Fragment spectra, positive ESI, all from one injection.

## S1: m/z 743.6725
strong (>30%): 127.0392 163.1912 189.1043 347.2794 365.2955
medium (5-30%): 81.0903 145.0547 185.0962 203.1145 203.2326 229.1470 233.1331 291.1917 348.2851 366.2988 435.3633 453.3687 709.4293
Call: By mass alone: 127.0392 C6H7O3+. No confident formula. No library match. Retention time: 7.3 min.

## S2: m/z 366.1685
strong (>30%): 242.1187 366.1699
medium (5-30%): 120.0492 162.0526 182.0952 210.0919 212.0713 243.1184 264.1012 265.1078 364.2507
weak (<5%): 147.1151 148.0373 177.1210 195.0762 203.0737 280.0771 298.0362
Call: Ion formula probably C20H25NNaO4+. Retention time: 6.4 min.
Peak assignments: 366.1699: C20H25NNaO4+ (precursor); 265.1078: C15H16NNaO2+•; 264.1012: C17H14NO2+; 242.1187: C15H16NO2+; 212.0713: C13H10NO2+; 210.0919: C14H12NO+; 162.0526: C7H9NNaO2+; 148.0373: C6H7NNaO2+
Candidates for C20H25NO4 [M+Na]+, with the chance of each: Cilomilast, COc1ccc(C2(C#N)CCC(C(=O)O)CC2)cc1OC1CCCC1 (25%); none of these (75%)

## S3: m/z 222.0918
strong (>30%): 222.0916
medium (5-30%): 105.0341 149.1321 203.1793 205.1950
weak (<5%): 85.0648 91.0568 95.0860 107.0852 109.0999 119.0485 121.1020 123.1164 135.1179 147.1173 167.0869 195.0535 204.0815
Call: Ion formula probably C15H12NO+. Retention time: 6.8 min.

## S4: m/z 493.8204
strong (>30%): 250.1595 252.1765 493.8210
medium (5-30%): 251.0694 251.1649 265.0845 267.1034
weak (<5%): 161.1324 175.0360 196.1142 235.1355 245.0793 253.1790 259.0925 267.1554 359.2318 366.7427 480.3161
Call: By mass alone: 161.1324 C12H17+. No confident formula. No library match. Retention time: 8.8 min.

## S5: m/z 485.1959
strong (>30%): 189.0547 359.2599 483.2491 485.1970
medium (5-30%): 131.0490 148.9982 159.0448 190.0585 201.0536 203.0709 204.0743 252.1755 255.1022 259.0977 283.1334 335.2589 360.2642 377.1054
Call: Ion C30H29O6+, likely [M+H]+ of C30H28O6; structure open. Class: Coumarins and derivatives. Retention time: 7.4 min.
Peak assignments: 485.1970: C30H29O6+ (precursor); 283.1334: C18H19O3+; 259.0977: C15H15O4+; 255.1022: C16H15O3+; 203.0709: C12H11O3+; 201.0536: C12H9O3+; 189.0547: C11H9O3+; 159.0448: C10H7O2+; 131.0490: C9H7O+
Candidates for C30H28O6 [M+H]+, with the chance of each: COc1ccc2ccc(=O)oc2c1C=CC1(C)CCC(C)=CC1c1c(OC)ccc2ccc(=O)oc12 (6%); Thamnosin, COc1cc2oc(=O)ccc2cc1C=CC1(C)CCC(C)=CC1c1cc2ccc(=O)oc2cc1OC (6%); C=C(C)C1C(c2c(OC)ccc3ccc(=O)oc23)C=C(C)CC1c1c(OC)ccc2ccc(=O)oc12 (5%); C=C(C)C1C(c2cc3ccc(=O)oc3cc2OC)C=C(C)CC1c1cc2ccc(=O)oc2cc1OC (3%); none of these (80%)

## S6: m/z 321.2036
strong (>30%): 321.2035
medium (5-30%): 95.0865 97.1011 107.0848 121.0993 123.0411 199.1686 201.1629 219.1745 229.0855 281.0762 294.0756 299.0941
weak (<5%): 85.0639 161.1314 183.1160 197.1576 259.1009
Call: By mass alone: 107.0848 C8H11+, 97.1011 C7H13+. No confident formula. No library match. Retention time: 8.6 min.

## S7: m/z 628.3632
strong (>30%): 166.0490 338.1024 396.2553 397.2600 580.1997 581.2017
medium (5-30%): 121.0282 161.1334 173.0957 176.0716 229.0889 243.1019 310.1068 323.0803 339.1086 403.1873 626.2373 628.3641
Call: By mass alone: 161.1334 C12H17+. No confident formula. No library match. Retention time: 9.0 min.

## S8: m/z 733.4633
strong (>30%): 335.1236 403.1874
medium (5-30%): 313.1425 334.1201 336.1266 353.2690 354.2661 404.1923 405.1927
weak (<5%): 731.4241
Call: Candidate ion formulas, none certain: C40H65N2O10+ 0.08. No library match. Retention time: 9.3 min.

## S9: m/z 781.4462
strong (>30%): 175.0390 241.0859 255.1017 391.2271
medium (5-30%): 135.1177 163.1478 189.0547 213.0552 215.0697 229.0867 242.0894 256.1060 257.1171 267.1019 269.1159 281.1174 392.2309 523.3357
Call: The ion at 391.2271 would be the monomer if this is a proton-bound dimer. By mass alone: 163.1478 C12H19+, 135.1177 C10H15+. No confident formula. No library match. Retention time: 8.3 min.

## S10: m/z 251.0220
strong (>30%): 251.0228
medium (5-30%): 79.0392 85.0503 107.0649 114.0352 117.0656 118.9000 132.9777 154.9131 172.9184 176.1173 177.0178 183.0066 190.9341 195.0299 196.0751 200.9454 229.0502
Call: By mass alone: 79.0392 C2H7O3+. No confident formula. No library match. Retention time: 8.0 min.

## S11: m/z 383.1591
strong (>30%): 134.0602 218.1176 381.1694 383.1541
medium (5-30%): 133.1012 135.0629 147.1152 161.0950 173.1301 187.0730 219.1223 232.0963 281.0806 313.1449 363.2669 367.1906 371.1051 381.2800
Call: By mass alone: 133.1012 C10H13+. No confident formula. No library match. Retention time: 7.3 min.

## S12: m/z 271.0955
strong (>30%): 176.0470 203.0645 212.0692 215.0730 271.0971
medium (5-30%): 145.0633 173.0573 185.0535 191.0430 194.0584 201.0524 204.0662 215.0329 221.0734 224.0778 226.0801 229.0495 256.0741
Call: Ion formula probably C16H15O4+. Much of the strong signal is not assigned to this ion. Retention time: 9.2 min.

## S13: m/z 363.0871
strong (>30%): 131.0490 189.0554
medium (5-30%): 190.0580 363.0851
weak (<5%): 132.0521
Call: No confident formula. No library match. Retention time: 7.7 min.

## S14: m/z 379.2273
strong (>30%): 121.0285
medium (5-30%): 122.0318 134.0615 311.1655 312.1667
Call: Ion formula probably C25H31O3+. This ion alone may not settle the call. Retention time: 8.2 min.
Peak assignments: 311.1655: C20H23O3+ (loss of C5H8); 121.0285: C7H5O2+

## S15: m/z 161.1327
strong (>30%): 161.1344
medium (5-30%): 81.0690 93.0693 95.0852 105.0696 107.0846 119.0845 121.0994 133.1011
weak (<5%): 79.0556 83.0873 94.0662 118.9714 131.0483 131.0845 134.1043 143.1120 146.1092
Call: The ion at 81.0690 would be the monomer if this is a proton-bound dimer. Losses from the precursor: C2H4 to 133.1011, C3H6 to 119.0845, C4H8 to 105.0696, C5H8 to 93.0693. By mass alone: 133.1011 C10H13+, 107.0846 C8H11+, 105.0696 C8H9+, 95.0852 C7H11+, 93.0693 C7H9+, 81.0690 C6H9+. No confident formula. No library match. Retention time: 9.0 min.

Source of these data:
Source: Citrus sinensis
Mass spectrometer: maXis 4G
Preparation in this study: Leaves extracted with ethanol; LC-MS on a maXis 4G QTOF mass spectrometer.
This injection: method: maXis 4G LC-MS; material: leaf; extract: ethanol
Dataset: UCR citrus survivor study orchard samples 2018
